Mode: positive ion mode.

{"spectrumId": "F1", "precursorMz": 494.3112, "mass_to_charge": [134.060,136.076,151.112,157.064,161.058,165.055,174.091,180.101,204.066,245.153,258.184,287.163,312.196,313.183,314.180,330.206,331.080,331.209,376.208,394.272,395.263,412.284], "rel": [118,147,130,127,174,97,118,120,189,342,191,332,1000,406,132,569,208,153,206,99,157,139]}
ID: C27H44NO7+; most likely C27H43NO7 as [M+H]+. No structure assigned. A better scan would help confirm this. Observed at 4.7 min.
Annotated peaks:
134.060: C8H8NO+
151.112: C10H15O+
157.064: C11H9O+
161.058: C10H9O2+
165.055: C9H9O3+
174.091: C11H12NO+
180.101: C10H14NO2+
204.066: C11H10NO3+
245.153: C16H21O2+
258.184: C17H24NO+
287.163: C18H23O3+
330.206: C20H28NO3+
394.272: C26H36NO2+
412.284: C26H38NO3+ (CH6O4 lost)

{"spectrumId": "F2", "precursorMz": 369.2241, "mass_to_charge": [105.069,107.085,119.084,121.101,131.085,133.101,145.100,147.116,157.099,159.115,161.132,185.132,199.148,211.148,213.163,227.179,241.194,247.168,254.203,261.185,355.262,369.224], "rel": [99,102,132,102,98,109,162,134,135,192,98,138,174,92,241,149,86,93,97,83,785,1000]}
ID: C18H34NaO6+; most likely C18H34O6 as [M+Na]+. No structure assigned. This ion alone may not settle the call. Observed at 4.7 min.
Annotated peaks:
105.069: C8H9+
107.085: C8H11+
119.084: C9H11+
121.101: C9H13+
131.085: C10H11+
133.101: C10H13+
145.100: C11H13+
147.116: C11H15+
161.132: C12H17+
185.132: C14H17+
199.148: C15H19+
211.148: C16H19+
213.163: C16H21+
227.179: C17H23+
247.168: C16H23O2+
369.224: C18H34NaO6+ precursor

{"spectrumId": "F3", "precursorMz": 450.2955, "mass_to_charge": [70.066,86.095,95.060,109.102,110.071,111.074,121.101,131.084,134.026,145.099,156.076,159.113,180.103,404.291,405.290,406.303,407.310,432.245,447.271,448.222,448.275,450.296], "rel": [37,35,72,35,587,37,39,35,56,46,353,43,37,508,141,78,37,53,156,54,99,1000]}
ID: C24H40N3O5+; most likely C24H39N3O5 as [M+H]+. No structure assigned. Class: Carboxylic acids and derivatives. A better scan would help confirm this. Observed at 4.4 min.
Annotated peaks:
70.066: C4H8N+
86.095: C5H12N+
95.060: C5H7N2+
109.102: C8H13+
110.071: C5H8N3+
121.101: C9H13+
156.076: C6H10N3O2+
159.113: C7H15N2O2+
450.296: C24H40N3O5+ precursor

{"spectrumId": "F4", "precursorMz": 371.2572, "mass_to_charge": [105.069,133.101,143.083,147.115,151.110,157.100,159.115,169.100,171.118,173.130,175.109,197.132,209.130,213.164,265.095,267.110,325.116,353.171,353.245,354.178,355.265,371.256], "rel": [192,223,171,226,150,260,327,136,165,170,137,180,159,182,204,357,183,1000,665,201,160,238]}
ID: Ion formula C24H35O3+; adduct and structure open. Observed at 4.4 min.

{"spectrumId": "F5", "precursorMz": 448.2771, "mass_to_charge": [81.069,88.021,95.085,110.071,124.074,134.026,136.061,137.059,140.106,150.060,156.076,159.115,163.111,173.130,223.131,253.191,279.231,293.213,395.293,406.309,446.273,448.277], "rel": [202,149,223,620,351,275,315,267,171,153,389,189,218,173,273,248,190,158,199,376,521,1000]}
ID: By mass alone: 163.111 C11H15O+, 156.076 C6H10N3O2+, 140.106 C8H14NO+, 110.071 C5H8N3+, 95.085 C7H11+, 81.069 C6H9+. Observed at 4.5 min.

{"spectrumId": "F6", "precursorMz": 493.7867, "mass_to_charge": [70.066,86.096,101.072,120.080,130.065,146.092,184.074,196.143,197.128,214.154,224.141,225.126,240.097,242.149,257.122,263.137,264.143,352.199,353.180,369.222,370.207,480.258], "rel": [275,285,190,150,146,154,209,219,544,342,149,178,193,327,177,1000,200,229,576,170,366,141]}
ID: By mass alone: 146.092 C5H12N3O2+, 86.096 C5H12N+. Observed at 4.4 min.

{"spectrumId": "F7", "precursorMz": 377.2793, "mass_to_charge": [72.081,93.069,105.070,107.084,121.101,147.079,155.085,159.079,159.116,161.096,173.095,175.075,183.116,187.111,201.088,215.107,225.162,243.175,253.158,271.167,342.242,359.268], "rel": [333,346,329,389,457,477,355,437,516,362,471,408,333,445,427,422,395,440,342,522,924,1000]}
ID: C22H37N2O3+; most likely C22H36N2O3 as [M+H]+. No structure assigned. Observed at 4.7 min.
Annotated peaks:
72.081: C4H10N+
93.069: C7H9+
105.070: C8H9+
107.084: C8H11+
121.101: C9H13+
147.079: C10H11O+
155.085: C12H11+
159.116: C12H15+
161.096: C11H13O+
173.095: C12H13O+
175.075: C11H11O2+
183.116: C14H15+
187.111: C13H15O+
342.242: C22H32NO2+ (H2O + NH3 lost)
359.268: C22H35N2O2+ (H2O lost)

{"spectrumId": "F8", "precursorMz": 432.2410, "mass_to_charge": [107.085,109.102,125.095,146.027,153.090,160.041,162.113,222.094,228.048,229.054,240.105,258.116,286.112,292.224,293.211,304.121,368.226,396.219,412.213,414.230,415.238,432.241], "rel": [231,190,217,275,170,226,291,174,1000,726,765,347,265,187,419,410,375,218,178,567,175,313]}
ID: C21H38NO6S+; most likely C21H37NO6S as [M+H]+. No structure assigned. Observed at 4.5 min.
Annotated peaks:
107.085: C8H11+
109.102: C8H13+
125.095: C8H13O+
153.090: C9H13O2+
222.094: C12H16NOS+
228.048: C13H10NOS+
229.054: C13H11NOS+•
240.105: C12H18NO2S+
304.121: C13H22NO5S+
396.219: C21H34NO4S+ (2 H2O lost)
414.230: C21H36NO5S+ (H2O lost)
415.238: C21H37NO5S+•
432.241: C21H38NO6S+ precursor

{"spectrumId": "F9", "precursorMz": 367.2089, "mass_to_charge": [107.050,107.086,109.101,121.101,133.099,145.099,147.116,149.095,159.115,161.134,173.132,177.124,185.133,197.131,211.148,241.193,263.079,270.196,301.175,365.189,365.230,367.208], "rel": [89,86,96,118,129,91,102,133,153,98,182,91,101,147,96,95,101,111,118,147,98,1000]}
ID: Best ion formula, uncertain: C18H32NaO6+. This spectrum alone may not be enough to confirm it. Observed at 4.5 min.

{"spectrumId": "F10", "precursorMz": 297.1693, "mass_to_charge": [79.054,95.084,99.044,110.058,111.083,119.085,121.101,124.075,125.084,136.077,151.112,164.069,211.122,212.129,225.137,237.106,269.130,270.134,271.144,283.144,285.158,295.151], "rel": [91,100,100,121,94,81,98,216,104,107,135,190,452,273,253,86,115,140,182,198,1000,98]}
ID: Ion formula C16H25O5+; adduct and structure open. A better scan would help confirm this. Some main peaks are unassigned, so the spectrum may be mixed. Observed at 4.3 min.

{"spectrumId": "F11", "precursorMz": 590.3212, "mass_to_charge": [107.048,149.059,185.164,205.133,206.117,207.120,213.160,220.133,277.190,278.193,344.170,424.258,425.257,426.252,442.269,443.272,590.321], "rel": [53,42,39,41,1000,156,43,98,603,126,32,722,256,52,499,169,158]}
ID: Best ion formula, uncertain: C34H44N3O6+. Observed at 4.4 min.
Candidates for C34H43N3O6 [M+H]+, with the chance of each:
O=C(CCc1ccc(O)cc1)NCCCCN(CCCNC(=O)CCc1ccc(O)cc1)C(=O)CCc1ccc(O)cc1 (in silico) 0.14
not listed 0.86
Annotated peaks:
107.048: C7H7O+
149.059: C9H9O2+
205.133: C12H17N2O+
206.117: C12H16NO2+
213.160: C11H21N2O2+
220.133: C13H18NO2+
277.190: C16H25N2O2+
424.258: C25H34N3O3+
425.257: C29H33N2O+
426.252: C28H32N3O+
442.269: C25H36N3O4+
590.321: C34H44N3O6+ precursor

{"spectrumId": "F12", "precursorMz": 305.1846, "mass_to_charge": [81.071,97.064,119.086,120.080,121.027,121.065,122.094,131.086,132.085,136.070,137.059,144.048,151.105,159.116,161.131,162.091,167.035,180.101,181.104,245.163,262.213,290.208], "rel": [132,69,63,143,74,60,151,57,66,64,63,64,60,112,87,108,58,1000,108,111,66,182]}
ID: Losses from the precursor: C2H4O2 to 245.163. By mass alone: 159.116 C12H15+, 121.065 C8H9O+, 97.064 C6H9O+. Candidate ion formulas, none certain: C17H25N2O3+, score 0.09. Observed at 4.4 min.

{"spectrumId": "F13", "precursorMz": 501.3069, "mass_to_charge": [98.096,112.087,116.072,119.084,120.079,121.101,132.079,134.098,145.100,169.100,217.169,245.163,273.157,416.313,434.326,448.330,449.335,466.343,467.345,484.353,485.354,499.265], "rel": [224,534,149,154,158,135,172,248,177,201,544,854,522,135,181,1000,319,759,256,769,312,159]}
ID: By mass alone: 145.100 C11H13+, 121.101 C9H13+, 119.084 C9H11+, 98.096 C6H12N+. Observed at 4.5 min.

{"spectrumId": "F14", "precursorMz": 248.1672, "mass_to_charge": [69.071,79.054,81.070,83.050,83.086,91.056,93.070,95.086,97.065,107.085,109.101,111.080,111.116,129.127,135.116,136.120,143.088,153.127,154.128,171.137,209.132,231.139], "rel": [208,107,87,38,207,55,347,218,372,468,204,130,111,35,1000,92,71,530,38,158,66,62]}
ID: Candidate ion formulas, none certain: C12H26NO2S+, score 0.87. The first would be C12H25NO2S as [M+H]+. Assuming C12H26NO2S+: fragment formulas: 171.137 C10H19O2+, 153.127 C10H17O+, 143.088 C8H15S+, 135.116 C10H15+, 111.116 C8H15+, 111.080 C7H11O+, 109.101 C8H13+, 107.085 C8H11+, 97.065 C6H9O+, 95.086 C7H11+, 93.070 C7H9+, 83.086 C6H11+, 81.070 C6H9+, 79.054 C6H7+. Observed at 4.5 min.

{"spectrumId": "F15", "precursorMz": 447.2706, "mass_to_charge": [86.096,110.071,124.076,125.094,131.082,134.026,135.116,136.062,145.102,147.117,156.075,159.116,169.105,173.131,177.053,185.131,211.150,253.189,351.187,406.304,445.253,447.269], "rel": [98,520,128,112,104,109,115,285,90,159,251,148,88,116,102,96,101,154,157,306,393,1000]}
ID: By mass alone: 159.116 C12H15+, 135.116 C10H15+, 124.076 C7H10NO+, 110.071 C5H8N3+, 86.096 C5H12N+. Observed at 4.5 min.

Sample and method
Source: Mus musculus
Acquired on: maXis
Preparation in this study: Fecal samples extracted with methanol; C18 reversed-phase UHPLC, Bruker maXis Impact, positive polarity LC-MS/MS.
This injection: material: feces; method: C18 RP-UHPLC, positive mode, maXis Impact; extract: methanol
Data set: SEED Mouse Fecal
Tags: mouse, fecal, SEED
